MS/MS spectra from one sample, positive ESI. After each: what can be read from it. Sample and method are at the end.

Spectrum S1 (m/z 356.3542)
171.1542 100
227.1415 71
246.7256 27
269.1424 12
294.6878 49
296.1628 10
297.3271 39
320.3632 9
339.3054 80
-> Ion formula probably C22H46NO2+. Some main peaks are unassigned, so the spectrum may be mixed. Retention 9.3 min.

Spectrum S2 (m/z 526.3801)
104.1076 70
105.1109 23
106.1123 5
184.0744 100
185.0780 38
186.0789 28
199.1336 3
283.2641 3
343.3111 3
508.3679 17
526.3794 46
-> Ion formula C26H55NO7P+; adduct and structure open. Class: Glycerophospholipids. The selected precursor is its M+2 isotope peak. Estimated probability 0.95. Retention 9.4 min.

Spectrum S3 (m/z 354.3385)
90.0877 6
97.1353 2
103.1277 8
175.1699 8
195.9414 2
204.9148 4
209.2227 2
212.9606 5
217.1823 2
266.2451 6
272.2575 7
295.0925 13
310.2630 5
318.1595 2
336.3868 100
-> Ion formula probably C22H44NO2+. A better scan would help confirm this. Some main peaks are unassigned, so the spectrum may be mixed. Retention 9.4 min.

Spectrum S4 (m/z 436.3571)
109.9776 1
111.0567 1
115.0917 1
125.0003 13 C2H6O4P+
142.0163 1
166.9057 1
184.0743 14 C5H15NO4P+
231.9355 1
232.1588 1
313.2059 1
396.8200 1
436.3571 100 precursor
-> Ion formula probably C23H51NO4P+. Estimated probability 0.83. Retention 9.5 min.
Chance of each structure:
  2-[hydroxy(octadecoxy)phosphoryl]oxyethyl-trimethylazanium, CCCCCCCCCCCCCCCCCCOP(=O)([O-])OCC[N+](C)(C)C as [M+H]+ (0.20)
  CCCCCCCCCCCCCCC(CCC)OP(=O)(O)OCC[N+](C)(C)C as [M]+ (0.06)
  CCCCCCCCCCCCCCCCC(C)OP(=O)(O)OCC[N+](C)(C)C as [M]+ (0.06)
  CCCCCCCCCCCOP(=O)([O-])OCC[N+](C)(C)CCCCCCCC as [M+H]+ (0.04)
  CCCCCCCCCCCCCCCCCOP(=O)([O-])OCC[N+](C)(C)CC as [M+H]+ (0.03)
  none of these (0.61)

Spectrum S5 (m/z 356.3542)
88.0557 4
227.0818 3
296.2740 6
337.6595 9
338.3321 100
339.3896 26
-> Ion formula probably C22H46NO2+. Some main peaks are unassigned, so the spectrum may be mixed. Retention 9.5 min.

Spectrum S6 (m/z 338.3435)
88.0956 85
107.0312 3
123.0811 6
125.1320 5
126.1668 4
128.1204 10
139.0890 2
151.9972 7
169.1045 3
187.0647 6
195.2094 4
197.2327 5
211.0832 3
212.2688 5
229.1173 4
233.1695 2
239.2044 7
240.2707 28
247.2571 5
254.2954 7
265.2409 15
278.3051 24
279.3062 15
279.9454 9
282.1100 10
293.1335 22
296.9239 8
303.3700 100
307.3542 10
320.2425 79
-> Ion formula C22H44NO+; adduct and structure open. A better scan would help confirm this. Some main peaks are unassigned, so the spectrum may be mixed. Retention 9.5 min.

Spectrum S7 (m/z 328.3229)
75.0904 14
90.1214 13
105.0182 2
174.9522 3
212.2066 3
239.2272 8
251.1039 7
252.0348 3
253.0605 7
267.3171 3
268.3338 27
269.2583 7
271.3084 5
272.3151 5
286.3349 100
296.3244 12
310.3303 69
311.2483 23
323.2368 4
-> Ion formula probably C20H42NO2+. Some main peaks are unassigned, so the spectrum may be mixed. Retention 9.6 min.

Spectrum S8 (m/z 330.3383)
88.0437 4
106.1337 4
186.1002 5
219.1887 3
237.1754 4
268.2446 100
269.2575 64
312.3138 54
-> Ion formula C20H44NO2+; adduct and structure open. Some main peaks are unassigned, so the spectrum may be mixed. Retention 9.6 min.

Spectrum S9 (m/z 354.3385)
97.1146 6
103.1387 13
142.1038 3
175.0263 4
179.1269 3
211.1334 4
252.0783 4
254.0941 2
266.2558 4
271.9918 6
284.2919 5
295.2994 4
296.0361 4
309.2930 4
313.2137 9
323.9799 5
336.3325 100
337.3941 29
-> Ion formula probably C22H44NO2+. Retention 9.6 min.

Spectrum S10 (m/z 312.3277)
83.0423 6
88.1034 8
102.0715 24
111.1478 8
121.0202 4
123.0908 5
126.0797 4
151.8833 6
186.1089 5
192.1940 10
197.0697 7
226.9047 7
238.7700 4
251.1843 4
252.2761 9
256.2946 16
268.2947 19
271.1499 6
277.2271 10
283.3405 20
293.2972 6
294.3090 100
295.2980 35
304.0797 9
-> Ion formula probably C20H42NO+. A better scan would help confirm this. Some main peaks are unassigned, so the spectrum may be mixed. Retention 9.6 min.

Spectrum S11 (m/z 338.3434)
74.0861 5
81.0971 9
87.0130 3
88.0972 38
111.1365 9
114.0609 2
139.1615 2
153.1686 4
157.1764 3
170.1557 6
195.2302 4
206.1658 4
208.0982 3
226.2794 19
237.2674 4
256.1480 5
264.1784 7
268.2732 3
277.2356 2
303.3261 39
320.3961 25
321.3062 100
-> Ion formula probably C22H44NO+. A better scan would help confirm this. Some main peaks are unassigned, so the spectrum may be mixed. Retention 9.7 min.

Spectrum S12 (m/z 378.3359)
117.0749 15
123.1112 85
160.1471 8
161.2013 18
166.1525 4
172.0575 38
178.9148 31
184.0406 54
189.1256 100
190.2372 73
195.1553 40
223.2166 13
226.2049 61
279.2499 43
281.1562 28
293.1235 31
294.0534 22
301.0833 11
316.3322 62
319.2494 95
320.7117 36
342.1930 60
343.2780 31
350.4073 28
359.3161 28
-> Ion formula probably C22H45NNaO2+. Another ion of the same compound would help confirm this. Some main peaks are unassigned, so the spectrum may be mixed. Retention 9.7 min.

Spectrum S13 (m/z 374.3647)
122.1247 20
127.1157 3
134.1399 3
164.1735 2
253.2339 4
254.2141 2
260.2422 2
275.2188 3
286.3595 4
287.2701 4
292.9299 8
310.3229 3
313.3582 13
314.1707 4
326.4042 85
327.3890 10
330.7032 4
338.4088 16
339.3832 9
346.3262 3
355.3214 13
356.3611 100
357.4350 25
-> Ion formula probably C22H48NO3+. A better scan would help confirm this. Some main peaks are unassigned, so the spectrum may be mixed. Retention 9.7 min.

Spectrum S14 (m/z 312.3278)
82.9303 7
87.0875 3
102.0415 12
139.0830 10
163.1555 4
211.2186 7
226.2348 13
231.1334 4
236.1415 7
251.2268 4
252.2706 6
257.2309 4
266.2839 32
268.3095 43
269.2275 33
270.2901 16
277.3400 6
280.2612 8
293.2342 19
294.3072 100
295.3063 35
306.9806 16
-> Ion formula probably C20H42NO+. A better scan would help confirm this. Some main peaks are unassigned, so the spectrum may be mixed. Retention 9.8 min.

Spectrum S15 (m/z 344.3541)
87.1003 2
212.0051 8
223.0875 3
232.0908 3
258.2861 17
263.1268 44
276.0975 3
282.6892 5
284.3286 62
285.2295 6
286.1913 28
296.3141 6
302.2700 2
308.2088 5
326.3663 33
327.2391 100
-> Ion formula probably C21H46NO2+. A better scan would help confirm this. Some main peaks are unassigned, so the spectrum may be mixed. Retention 9.8 min.

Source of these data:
Sample origin: Homo sapiens
Mass spectrometer: LTQ Orbitrap Velos
Time: 48 h
Material: cells
Strain: HEK293T
Treatment: viral protein NSP11 plasmid
Study: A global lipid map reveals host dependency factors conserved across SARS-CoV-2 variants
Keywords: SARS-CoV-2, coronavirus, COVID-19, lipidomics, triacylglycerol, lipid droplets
